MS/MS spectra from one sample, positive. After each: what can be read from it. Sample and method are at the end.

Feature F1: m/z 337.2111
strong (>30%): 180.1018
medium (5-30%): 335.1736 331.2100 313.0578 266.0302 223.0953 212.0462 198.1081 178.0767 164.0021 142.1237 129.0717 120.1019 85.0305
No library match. No formula scored well. Fragments with one fitting formula: 142.1237 C8H16NO+, 120.1019 C5H14NO2+. Elutes at 1.8 min.

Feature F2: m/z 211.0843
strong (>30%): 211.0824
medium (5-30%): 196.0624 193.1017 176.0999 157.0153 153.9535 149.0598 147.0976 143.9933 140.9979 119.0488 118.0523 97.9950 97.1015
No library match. No formula scored well. Elutes at 1.6 min.

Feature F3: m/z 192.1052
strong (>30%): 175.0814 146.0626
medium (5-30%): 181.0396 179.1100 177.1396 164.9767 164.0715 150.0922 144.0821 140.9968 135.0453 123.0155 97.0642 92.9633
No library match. No formula scored well. Losses from the precursor: C2H6O to 146.0626. Elutes at 2.2 min.

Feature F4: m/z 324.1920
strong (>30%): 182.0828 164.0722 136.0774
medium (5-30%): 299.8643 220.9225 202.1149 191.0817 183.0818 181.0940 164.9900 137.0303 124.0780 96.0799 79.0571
Best ion formula, uncertain: C16H26N3O4+. (p = 0.62). Elutes at 1.9 min.

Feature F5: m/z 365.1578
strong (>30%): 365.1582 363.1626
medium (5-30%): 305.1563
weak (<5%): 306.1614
Best ion formula, uncertain: C14H30KO8+. Another ion of the same compound would help confirm this. Elutes at 2.3 min.

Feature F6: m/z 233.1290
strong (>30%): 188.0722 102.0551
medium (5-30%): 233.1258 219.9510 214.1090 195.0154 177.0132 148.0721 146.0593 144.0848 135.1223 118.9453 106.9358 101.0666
Ion C13H17N2O2+, likely [M+H]+ of C13H16N2O2; structure open. Elutes at 1.3 min.

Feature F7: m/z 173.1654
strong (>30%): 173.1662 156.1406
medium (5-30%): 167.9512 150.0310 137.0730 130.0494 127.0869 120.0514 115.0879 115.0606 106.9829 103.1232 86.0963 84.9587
Ion C9H21N2O+, likely [M+H]+ of C9H20N2O; structure open. Elutes at 0.6 min.

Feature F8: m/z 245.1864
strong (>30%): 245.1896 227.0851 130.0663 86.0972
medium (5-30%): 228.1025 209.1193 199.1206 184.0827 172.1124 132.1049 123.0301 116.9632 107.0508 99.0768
Best ion formula, uncertain: C12H25N2O3+. A better scan would help confirm this. Elutes at 2.3 min.

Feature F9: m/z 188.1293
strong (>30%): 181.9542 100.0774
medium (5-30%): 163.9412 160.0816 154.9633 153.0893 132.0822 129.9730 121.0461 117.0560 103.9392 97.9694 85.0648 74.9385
The ion is C9H18NO3+. A better scan would help confirm this. Some main peaks are unassigned, so the spectrum may be mixed. Elutes at 1.8 min.

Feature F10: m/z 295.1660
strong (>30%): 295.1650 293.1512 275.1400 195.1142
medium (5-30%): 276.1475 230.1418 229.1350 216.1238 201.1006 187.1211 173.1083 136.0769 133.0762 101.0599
Best ion formula, uncertain: C15H23N2O4+. (p = 0.57). Elutes at 2.3 min.

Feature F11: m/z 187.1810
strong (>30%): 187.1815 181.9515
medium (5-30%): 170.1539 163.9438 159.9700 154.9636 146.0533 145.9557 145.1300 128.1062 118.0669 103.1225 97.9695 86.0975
Best ion formula, uncertain: C10H23N2O+. Elutes at 0.9 min.

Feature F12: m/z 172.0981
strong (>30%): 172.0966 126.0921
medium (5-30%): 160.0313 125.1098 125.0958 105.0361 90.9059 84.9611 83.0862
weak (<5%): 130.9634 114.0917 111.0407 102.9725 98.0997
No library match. Ranked ion formulas (unconfirmed): C8H14NO3+ (29% of fragment height). Losses from the precursor: CH2O2 to 126.0921. Fragments with one fitting formula: 126.0921 C7H12NO+, 83.0862 C6H11+. Elutes at 1.6 min.

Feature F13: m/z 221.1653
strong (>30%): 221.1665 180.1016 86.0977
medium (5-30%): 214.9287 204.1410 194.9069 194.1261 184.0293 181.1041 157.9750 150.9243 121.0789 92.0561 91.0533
Ion C13H21N2O+, likely [M+H]+ of C13H20N2O; structure open. Some main peaks are unassigned, so the spectrum may be mixed. Elutes at 1.8 min.

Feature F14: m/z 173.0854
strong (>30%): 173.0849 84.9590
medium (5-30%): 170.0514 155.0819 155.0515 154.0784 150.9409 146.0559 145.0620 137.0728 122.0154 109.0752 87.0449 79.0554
Possibly a dimer of the ion at 87.0449. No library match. No formula scored well. Fragments with one fitting formula: 79.0554 C6H7+. Elutes at 0.8 min.

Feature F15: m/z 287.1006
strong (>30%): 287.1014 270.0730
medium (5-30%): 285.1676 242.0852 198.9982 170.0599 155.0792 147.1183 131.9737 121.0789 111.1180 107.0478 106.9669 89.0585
The ion is C13H16N2NaO4+. Another ion of the same compound would help confirm this. Elutes at 1.6 min.

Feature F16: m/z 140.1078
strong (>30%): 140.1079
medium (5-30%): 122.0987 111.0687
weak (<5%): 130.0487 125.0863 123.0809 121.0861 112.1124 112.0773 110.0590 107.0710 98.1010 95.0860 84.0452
Best ion formula, uncertain: C8H14NO+. This spectrum alone may not be enough to confirm it. (p = 0.57). Elutes at 2.5 min.

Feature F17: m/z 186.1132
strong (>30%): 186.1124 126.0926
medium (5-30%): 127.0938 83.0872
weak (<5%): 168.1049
Best ion formula, uncertain: C9H16NO3+. Another ion of the same compound would help confirm this. (p = 0.50). Elutes at 2.4 min.

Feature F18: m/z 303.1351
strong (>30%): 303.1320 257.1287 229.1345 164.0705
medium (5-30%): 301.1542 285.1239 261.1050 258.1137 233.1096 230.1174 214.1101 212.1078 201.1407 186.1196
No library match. No formula scored well. Losses from the precursor: CH3NO to 258.1137, C2H2O3 to 229.1345. Elutes at 2.7 min.

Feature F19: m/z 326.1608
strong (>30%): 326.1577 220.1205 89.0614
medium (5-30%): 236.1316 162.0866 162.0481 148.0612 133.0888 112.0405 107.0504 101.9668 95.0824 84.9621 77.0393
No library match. No formula scored well. Fragments with one fitting formula: 112.0405 C5H6NO2+, 107.0504 C7H7O+, 77.0393 C6H5+. Elutes at 0.9 min.

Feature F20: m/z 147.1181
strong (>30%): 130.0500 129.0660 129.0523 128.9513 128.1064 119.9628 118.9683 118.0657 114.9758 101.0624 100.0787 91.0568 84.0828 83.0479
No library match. No formula scored well. Losses from the precursor: C4H8 to 91.0568. Elutes at 0.9 min.

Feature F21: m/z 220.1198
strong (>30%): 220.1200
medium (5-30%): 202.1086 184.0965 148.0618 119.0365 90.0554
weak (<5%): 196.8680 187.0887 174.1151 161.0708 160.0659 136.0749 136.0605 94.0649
Ion C10H14N5O+, likely [M+H]+ of C10H13N5O; structure open. Elutes at 0.6 min.

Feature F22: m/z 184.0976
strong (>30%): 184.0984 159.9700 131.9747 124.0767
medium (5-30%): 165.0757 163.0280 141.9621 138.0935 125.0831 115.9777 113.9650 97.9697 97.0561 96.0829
The ion is C9H14NO3+. Elutes at 2.3 min.

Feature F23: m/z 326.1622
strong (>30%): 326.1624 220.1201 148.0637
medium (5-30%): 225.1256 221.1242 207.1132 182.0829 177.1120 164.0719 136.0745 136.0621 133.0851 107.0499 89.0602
Best ion formula, uncertain: C17H20N5O2+. (p = 0.54). Elutes at 2.3 min.

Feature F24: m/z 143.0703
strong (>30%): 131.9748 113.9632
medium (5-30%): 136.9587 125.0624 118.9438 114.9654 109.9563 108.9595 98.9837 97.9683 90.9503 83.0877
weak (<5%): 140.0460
Best ion formula, uncertain: C7H11O3+. Some main peaks are unassigned, so the spectrum may be mixed. Elutes at 1.5 min.

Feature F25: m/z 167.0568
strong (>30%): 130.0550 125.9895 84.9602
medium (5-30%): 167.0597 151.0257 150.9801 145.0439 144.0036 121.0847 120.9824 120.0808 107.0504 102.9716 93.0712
Likely inorganic or metal-containing ion. A better scan would help confirm this. (p = 0.70). Elutes at 1.7 min.

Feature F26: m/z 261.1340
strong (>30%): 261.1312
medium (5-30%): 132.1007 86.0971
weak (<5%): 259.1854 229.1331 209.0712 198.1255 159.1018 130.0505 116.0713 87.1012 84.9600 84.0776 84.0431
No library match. No formula scored well. Fragments with one fitting formula: 116.0713 C5H10NO2+, 86.0971 C5H12N+. Commonly read as 86.0971 (leucine or isoleucine immonium), though other structures fit. Elutes at 1.0 min.

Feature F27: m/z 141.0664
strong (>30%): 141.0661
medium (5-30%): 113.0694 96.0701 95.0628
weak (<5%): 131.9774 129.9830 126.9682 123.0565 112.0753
Ion C6H9N2O2+, likely [M+H]+ of C6H8N2O2; structure open. Elutes at 0.6 min.

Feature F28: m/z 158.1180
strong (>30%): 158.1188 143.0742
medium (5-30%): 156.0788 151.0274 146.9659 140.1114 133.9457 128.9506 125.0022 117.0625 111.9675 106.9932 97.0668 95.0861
Best ion formula, uncertain: C8H16NO2+. Elutes at 2.0 min.

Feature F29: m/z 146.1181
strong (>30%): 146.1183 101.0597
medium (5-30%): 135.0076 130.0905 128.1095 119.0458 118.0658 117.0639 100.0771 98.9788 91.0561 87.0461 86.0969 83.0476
The ion is C7H16NO2+. Elutes at 0.6 min.

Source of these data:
Sample origin: Homo sapiens
MS platform: maXis
Material: feces (swab extract)
Extract: 90% ethanol
Data set: AMG 500 09202016
Tags: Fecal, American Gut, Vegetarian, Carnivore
